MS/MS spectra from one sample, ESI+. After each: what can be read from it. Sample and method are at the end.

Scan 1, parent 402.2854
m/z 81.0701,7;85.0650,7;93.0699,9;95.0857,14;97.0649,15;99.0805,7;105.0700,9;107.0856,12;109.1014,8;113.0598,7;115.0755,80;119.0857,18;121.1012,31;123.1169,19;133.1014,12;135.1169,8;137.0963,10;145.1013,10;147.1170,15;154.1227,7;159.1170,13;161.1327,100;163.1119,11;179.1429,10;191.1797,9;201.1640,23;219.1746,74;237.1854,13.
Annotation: Ranked ion formulas (unconfirmed): C21H40NO6+, score 0.85. Under C21H40NO6+: fragment formulas: 237.1854 C15H25O2+, 219.1746 C15H23O+, 201.1640 C15H21+, 191.1797 C14H23+, 179.1429 C12H19O+, 163.1119 C11H15O+, 161.1327 C12H17+, 159.1170 C12H15+, 154.1227 C9H16NO+, 147.1170 C11H15+, 145.1013 C11H13+, 137.0963 C9H13O+, 135.1169 C10H15+, 133.1014 C10H13+, 123.1169 C9H15+, 121.1012 C9H13+, 119.0857 C9H11+, 115.0755 C6H11O2+, 113.0598 C6H9O2+, 109.1014 C8H13+, 107.0856 C8H11+, 105.0700 C8H9+, 99.0805 C6H11O+, 97.0649 C6H9O+, 95.0857 C7H11+, 93.0699 C7H9+, 85.0650 C5H9O+, 81.0701 C6H9+. Elutes at 408 s.

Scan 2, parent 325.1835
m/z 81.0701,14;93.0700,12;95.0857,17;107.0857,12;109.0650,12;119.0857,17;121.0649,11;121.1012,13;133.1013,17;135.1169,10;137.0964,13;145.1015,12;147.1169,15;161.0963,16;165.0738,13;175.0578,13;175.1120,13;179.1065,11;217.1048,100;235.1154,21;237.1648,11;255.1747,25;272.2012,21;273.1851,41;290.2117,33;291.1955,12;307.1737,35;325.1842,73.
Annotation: Precursor loses H2O to 307.1737, H2S to 291.1955. Ranked ion formulas (unconfirmed): C18H29O3S+, score 0.80. Under C18H29O3S+: peaks explained: 307.1737 C18H27O2S+, 291.1955 C18H27O3+, 273.1851 C18H25O2+, 255.1747 C18H23O+, 237.1648 C18H21+, 235.1154 C14H19OS+, 179.1065 C11H15O2+, 175.1120 C12H15O+, 175.0578 C11H11S+, 165.0738 C10H13S+, 161.0963 C11H13O+, 147.1169 C11H15+, 145.1015 C11H13+, 137.0964 C9H13O+, 135.1169 C10H15+, 133.1013 C10H13+, 121.1012 C9H13+, 121.0649 C8H9O+, 119.0857 C9H11+, 109.0650 C7H9O+, 107.0857 C8H11+, 95.0857 C7H11+, 93.0700 C7H9+, 81.0701 C6H9+. Elutes at 421 s.

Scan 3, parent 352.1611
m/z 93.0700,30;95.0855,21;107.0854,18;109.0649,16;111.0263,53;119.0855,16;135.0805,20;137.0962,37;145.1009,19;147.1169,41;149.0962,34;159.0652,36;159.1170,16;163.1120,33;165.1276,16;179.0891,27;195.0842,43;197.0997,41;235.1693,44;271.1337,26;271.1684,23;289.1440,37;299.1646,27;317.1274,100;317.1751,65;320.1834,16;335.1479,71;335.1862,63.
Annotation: By mass alone: 159.0652 C7H11O4+, 149.0962 C10H13O+, 147.1169 C11H15+, 145.1009 C11H13+, 137.0962 C9H13O+, 135.0805 C9H11O+, 119.0855 C9H11+, 109.0649 C7H9O+, 107.0854 C8H11+, 95.0855 C7H11+, 93.0700 C7H9+. Elutes at 397 s.

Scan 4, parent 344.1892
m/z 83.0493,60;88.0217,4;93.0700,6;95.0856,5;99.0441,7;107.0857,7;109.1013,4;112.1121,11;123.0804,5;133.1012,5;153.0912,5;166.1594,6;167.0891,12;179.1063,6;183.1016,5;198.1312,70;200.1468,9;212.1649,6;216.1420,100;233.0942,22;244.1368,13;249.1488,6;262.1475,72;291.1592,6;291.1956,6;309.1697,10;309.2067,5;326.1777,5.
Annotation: C17H30NO4S+; most likely C17H29NO4S as [M+H]+. No structure assigned. This scan alone may not settle the call. Confidence 0.81. Elutes at 410 s.
Peaks:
  m/z 83.0493 C5H7O+
  m/z 88.0217 C3H6NS+
  m/z 93.0700 C7H9+
  m/z 95.0856 C7H11+
  m/z 99.0441 C5H7O2+
  m/z 107.0857 C8H11+
  m/z 109.1013 C8H13+
  m/z 112.1121 C7H14N+
  m/z 123.0804 C8H11O+
  m/z 133.1012 C10H13+
  m/z 153.0912 C9H13O2+
  m/z 166.1594 C11H20N+
  m/z 167.0891 C10H15S+
  m/z 179.1063 C11H15O2+
  m/z 183.1016 C10H15O3+
  m/z 198.1312 C11H20NS+
  m/z 200.1468 C11H22NS+
  m/z 212.1649 C12H22NO2+
  m/z 216.1420 C11H22NOS+
  m/z 244.1368 C12H22NO2S+
  m/z 249.1488 C15H21O3+ (C2H9NOS lost)
  m/z 262.1475 C12H24NO3S+ (C5H6O lost)
  m/z 326.1777 C17H28NO3S+ (H2O lost)

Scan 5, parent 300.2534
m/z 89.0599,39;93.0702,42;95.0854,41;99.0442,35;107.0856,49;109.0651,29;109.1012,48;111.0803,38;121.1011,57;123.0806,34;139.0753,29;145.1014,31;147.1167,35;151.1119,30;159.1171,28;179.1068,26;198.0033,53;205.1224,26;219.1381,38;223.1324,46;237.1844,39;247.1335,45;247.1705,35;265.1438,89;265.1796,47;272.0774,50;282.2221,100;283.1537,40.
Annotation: Ion formula probably C17H34NO3+. Confidence 0.78. Elutes at 489 s.
Peaks:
  m/z 93.0702 C7H9+
  m/z 95.0854 C7H11+
  m/z 99.0442 C5H7O2+
  m/z 107.0856 C8H11+
  m/z 109.0651 C7H9O+
  m/z 109.1012 C8H13+
  m/z 111.0803 C7H11O+
  m/z 121.1011 C9H13+
  m/z 123.0806 C8H11O+
  m/z 139.0753 C8H11O2+
  m/z 145.1014 C11H13+
  m/z 147.1167 C11H15+
  m/z 151.1119 C10H15O+
  m/z 159.1171 C12H15+
  m/z 237.1844 C15H25O2+ (C2H9NO lost)

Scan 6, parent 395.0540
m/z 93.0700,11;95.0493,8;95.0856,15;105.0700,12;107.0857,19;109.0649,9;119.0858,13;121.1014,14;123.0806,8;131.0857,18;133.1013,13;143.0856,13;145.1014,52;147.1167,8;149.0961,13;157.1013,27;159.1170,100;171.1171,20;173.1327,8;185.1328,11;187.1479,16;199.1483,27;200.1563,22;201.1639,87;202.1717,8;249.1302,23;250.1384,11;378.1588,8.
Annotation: By mass alone: 173.1327 C13H17+, 171.1171 C13H15+, 159.1170 C12H15+, 157.1013 C12H13+, 149.0961 C10H13O+, 147.1167 C11H15+, 145.1014 C11H13+, 143.0856 C11H11+, 133.1013 C10H13+, 131.0857 C10H11+, 123.0806 C8H11O+, 121.1014 C9H13+, 119.0858 C9H11+, 109.0649 C7H9O+, 107.0857 C8H11+, 105.0700 C8H9+, 95.0856 C7H11+, 95.0493 C6H7O+, 93.0700 C7H9+. Elutes at 406 s.

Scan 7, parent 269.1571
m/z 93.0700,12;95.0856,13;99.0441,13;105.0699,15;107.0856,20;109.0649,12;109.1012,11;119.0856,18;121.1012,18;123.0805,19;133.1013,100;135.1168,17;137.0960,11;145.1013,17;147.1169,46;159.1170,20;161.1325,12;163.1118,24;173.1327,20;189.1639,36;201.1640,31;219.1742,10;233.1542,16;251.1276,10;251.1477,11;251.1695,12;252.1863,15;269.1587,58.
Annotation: C15H25O2S+; most likely C15H24O2S as [M+H]+. No structure assigned. Confidence 0.70. Elutes at 401 s.
Peaks:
  m/z 93.0700 C7H9+
  m/z 95.0856 C7H11+
  m/z 99.0441 C5H7O2+
  m/z 105.0699 C8H9+
  m/z 107.0856 C8H11+
  m/z 109.0649 C7H9O+
  m/z 109.1012 C8H13+
  m/z 119.0856 C9H11+
  m/z 121.1012 C9H13+
  m/z 123.0805 C8H11O+
  m/z 133.1013 C10H13+
  m/z 135.1168 C10H15+
  m/z 137.0960 C9H13O+
  m/z 145.1013 C11H13+
  m/z 147.1169 C11H15+
  m/z 159.1170 C12H15+
  m/z 161.1325 C12H17+
  m/z 163.1118 C11H15O+
  m/z 173.1327 C13H17+ (C2H8O2S lost)
  m/z 189.1639 C14H21+ (CH4O2S lost)
  m/z 201.1640 C15H21+ (H4O2S lost)
  m/z 219.1742 C15H23O+ (H2OS lost)
  m/z 233.1542 C15H21O2+ (H4S lost)
  m/z 269.1587 precursor

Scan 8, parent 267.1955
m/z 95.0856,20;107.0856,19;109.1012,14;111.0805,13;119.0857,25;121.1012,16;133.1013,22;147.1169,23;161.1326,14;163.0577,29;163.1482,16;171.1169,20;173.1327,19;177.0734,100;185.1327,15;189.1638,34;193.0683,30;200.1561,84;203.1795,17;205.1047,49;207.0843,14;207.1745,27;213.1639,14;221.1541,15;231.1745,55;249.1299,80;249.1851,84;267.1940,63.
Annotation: Precursor loses H2O to 249.1851, 2 H2O to 231.1745, C2H4O2 to 207.1745, CH2O2 + H2O to 203.1795. By mass alone: 163.1482 C12H19+, 161.1326 C12H17+, 147.1169 C11H15+, 133.1013 C10H13+, 121.1012 C9H13+, 119.0857 C9H11+, 111.0805 C7H11O+, 109.1012 C8H13+, 107.0856 C8H11+, 95.0856 C7H11+. Elutes at 498 s.

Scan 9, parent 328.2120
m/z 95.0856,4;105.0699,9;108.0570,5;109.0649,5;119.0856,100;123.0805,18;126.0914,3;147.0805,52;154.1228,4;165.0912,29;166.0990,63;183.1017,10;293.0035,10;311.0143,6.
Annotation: Ion formula probably C17H30NO5+. Confidence 0.88. Elutes at 408 s.
Peaks:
  m/z 95.0856 C7H11+
  m/z 105.0699 C8H9+
  m/z 109.0649 C7H9O+
  m/z 119.0856 C9H11+
  m/z 123.0805 C8H11O+
  m/z 147.0805 C10H11O+
  m/z 154.1228 C9H16NO+
  m/z 165.0912 C10H13O2+
  m/z 166.0990 C10H14O2+•
  m/z 183.1017 C10H15O3+

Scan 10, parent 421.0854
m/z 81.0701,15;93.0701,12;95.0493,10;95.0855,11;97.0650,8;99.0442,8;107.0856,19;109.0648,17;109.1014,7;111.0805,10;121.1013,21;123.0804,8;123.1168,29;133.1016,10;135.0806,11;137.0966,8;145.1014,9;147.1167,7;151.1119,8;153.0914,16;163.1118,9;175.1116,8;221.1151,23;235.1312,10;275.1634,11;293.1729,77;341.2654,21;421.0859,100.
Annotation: By mass alone: 163.1118 C11H15O+, 153.0914 C9H13O2+, 151.1119 C10H15O+, 147.1167 C11H15+, 145.1014 C11H13+, 137.0966 C9H13O+, 135.0806 C9H11O+, 133.1016 C10H13+, 123.1168 C9H15+, 123.0804 C8H11O+, 121.1013 C9H13+, 111.0805 C7H11O+, 109.1014 C8H13+, 109.0648 C7H9O+, 107.0856 C8H11+, 99.0442 C5H7O2+, 97.0650 C6H9O+, 95.0855 C7H11+, 95.0493 C6H7O+, 93.0701 C7H9+, 81.0701 C6H9+. Elutes at 468 s.

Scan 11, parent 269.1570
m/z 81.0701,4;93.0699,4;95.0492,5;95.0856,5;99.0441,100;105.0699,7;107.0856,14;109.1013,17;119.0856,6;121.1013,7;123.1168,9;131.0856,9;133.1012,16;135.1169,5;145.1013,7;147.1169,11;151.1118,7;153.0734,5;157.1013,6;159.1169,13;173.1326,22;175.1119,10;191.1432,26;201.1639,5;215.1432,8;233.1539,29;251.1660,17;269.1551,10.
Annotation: By mass alone: 151.1118 C10H15O+, 147.1169 C11H15+, 135.1169 C10H15+, 133.1012 C10H13+, 123.1168 C9H15+, 121.1013 C9H13+, 119.0856 C9H11+, 109.1013 C8H13+, 107.0856 C8H11+, 105.0699 C8H9+, 99.0441 C5H7O2+, 95.0856 C7H11+. Ranked ion formulas (unconfirmed): C15H25O2S+, score 0.44. Elutes at 434 s.

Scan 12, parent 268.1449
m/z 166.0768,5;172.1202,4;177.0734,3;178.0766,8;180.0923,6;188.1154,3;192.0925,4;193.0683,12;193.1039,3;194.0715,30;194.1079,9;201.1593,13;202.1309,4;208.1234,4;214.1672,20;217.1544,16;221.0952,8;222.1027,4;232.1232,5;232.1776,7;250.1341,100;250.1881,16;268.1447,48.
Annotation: Ion formula probably C15H23O2S+. The selected precursor is its M+1 isotope peak. Elutes at 451 s.

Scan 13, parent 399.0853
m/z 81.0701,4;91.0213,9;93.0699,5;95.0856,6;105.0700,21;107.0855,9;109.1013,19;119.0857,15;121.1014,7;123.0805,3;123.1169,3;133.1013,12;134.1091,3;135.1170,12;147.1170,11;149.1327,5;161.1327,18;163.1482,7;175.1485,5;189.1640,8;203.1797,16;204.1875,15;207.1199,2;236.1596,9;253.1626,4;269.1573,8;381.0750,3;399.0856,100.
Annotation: Precursor loses H2O to 381.0750. By mass alone: 163.1482 C12H19+, 161.1327 C12H17+, 149.1327 C11H17+, 147.1170 C11H15+, 135.1170 C10H15+, 133.1013 C10H13+, 123.1169 C9H15+, 123.0805 C8H11O+, 121.1014 C9H13+, 119.0857 C9H11+, 109.1013 C8H13+, 107.0855 C8H11+, 105.0700 C8H9+, 95.0856 C7H11+, 93.0699 C7H9+, 81.0701 C6H9+. Elutes at 468 s.

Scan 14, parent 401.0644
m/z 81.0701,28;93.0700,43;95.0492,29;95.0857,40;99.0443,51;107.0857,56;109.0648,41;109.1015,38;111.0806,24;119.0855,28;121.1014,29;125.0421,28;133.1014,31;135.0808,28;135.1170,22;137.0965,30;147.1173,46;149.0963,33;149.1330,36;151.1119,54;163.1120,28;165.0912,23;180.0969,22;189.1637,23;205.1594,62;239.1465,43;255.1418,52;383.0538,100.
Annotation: Precursor loses H2O to 383.0538. By mass alone: 165.0912 C10H13O2+, 163.1120 C11H15O+, 151.1119 C10H15O+, 149.1330 C11H17+, 149.0963 C10H13O+, 147.1173 C11H15+, 137.0965 C9H13O+, 135.1170 C10H15+, 135.0808 C9H11O+, 133.1014 C10H13+, 121.1014 C9H13+, 119.0855 C9H11+, 111.0806 C7H11O+, 109.1015 C8H13+, 109.0648 C7H9O+, 107.0857 C8H11+, 99.0443 C5H7O2+, 95.0857 C7H11+, 95.0492 C6H7O+, 93.0700 C7H9+, 81.0701 C6H9+. Ranked ion formulas (unconfirmed): C17H22O5PS2+, score 0.46; C15H22BrN4O2S+, score 0.26. Elutes at 419 s.

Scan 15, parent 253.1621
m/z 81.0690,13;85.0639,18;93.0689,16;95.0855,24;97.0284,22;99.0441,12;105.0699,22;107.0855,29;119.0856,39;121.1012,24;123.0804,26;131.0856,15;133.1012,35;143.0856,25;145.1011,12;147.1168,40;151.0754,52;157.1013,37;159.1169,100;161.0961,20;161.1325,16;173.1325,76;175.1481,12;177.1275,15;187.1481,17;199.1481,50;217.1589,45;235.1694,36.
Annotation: By mass alone: 161.1325 C12H17+, 147.1168 C11H15+, 133.1012 C10H13+, 123.0804 C8H11O+, 121.1012 C9H13+, 119.0856 C9H11+, 107.0855 C8H11+, 105.0699 C8H9+, 95.0855 C7H11+. Elutes at 492 s.

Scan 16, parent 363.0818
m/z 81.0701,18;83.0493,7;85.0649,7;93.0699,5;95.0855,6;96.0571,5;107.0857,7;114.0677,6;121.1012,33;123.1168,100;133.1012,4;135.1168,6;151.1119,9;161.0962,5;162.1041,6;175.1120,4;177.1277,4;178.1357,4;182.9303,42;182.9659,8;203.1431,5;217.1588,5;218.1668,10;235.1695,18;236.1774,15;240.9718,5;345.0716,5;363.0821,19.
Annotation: Ranked ion formulas (unconfirmed): C18H20O4PS+, score 0.51. Top candidate: [M+H]+ of C18H19O4PS. Under C18H20O4PS+: peaks explained: 345.0716 C18H18O3PS+, 240.9718 C9H6O4PS+, 177.1277 C12H17O+, 175.1120 C12H15O+, 161.0962 C11H13O+, 151.1119 C10H15O+, 135.1168 C10H15+, 133.1012 C10H13+, 123.1168 C9H15+, 121.1012 C9H13+, 107.0857 C8H11+, 95.0855 C7H11+, 93.0699 C7H9+, 85.0649 C5H9O+, 83.0493 C5H7O+, 81.0701 C6H9+. Elutes at 467 s.

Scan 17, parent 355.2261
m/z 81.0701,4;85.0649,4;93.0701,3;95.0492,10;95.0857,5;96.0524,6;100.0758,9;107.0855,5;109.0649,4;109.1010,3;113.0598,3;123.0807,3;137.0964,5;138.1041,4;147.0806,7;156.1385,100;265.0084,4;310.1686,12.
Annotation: Precursor loses C2H7N to 310.1686. By mass alone: 156.1385 C9H18NO+, 100.0758 C5H10NO+, 95.0857 C7H11+, 95.0492 C6H7O+. Elutes at 510 s.

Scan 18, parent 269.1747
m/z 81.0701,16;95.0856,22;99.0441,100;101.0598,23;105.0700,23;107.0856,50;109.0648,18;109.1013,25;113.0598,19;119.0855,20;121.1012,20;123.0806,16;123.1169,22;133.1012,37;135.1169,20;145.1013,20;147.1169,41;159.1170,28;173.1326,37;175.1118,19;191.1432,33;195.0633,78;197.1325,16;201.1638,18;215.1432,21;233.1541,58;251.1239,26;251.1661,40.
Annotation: C15H25O4+; most likely C15H24O4 as [M+H]+. No structure assigned. Confidence 0.83. Elutes at 436 s.
Peaks:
  m/z 81.0701 C6H9+
  m/z 95.0856 C7H11+
  m/z 99.0441 C5H7O2+
  m/z 101.0598 C5H9O2+
  m/z 105.0700 C8H9+
  m/z 107.0856 C8H11+
  m/z 109.0648 C7H9O+
  m/z 109.1013 C8H13+
  m/z 113.0598 C6H9O2+
  m/z 119.0855 C9H11+
  m/z 121.1012 C9H13+
  m/z 123.0806 C8H11O+
  m/z 123.1169 C9H15+
  m/z 133.1012 C10H13+
  m/z 135.1169 C10H15+
  m/z 145.1013 C11H13+
  m/z 147.1169 C11H15+
  m/z 159.1170 C12H15+
  m/z 173.1326 C13H17+ (C2H8O4 lost)
  m/z 175.1118 C12H15O+ (C3H10O3 lost)
  m/z 191.1432 C13H19O+ (C2H6O3 lost)
  m/z 197.1325 C15H17+ (H8O4 lost)
  m/z 215.1432 C15H19O+ (3 H2O lost)
  m/z 233.1541 C15H21O2+ (2 H2O lost)

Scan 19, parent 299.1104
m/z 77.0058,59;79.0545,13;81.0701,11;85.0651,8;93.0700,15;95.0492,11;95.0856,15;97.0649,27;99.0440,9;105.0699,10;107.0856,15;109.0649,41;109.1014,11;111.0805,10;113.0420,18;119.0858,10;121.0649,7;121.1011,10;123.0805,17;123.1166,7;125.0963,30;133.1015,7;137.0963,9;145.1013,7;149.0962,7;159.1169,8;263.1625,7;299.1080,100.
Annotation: Ranked ion formulas (unconfirmed): C18H19O2S+, score 0.76. Under C18H19O2S+: fragment formulas: 159.1169 C12H15+, 149.0962 C10H13O+, 145.1013 C11H13+, 137.0963 C9H13O+, 133.1015 C10H13+, 125.0963 C8H13O+, 123.0805 C8H11O+, 121.1011 C9H13+, 121.0649 C8H9O+, 119.0858 C9H11+, 113.0420 C6H9S+, 111.0805 C7H11O+, 109.1014 C8H13+, 109.0649 C7H9O+, 107.0856 C8H11+, 105.0699 C8H9+, 99.0440 C5H7O2+, 97.0649 C6H9O+, 95.0856 C7H11+, 95.0492 C6H7O+, 93.0700 C7H9+, 85.0651 C5H9O+, 81.0701 C6H9+, 79.0545 C6H7+, 77.0058 C2H5OS+. Elutes at 422 s.

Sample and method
Source given for the study: environmental samples
Acquired on: Q Exactive
Preparation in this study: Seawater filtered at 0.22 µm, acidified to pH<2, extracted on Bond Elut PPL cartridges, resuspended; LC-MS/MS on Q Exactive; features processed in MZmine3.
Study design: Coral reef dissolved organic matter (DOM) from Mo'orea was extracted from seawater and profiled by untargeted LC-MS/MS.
Material: seawater DOM (PPL extract)
Method: Q Exactive LC-MS/MS, PPL extract
Setting: coral reef, Mo'orea
Dataset: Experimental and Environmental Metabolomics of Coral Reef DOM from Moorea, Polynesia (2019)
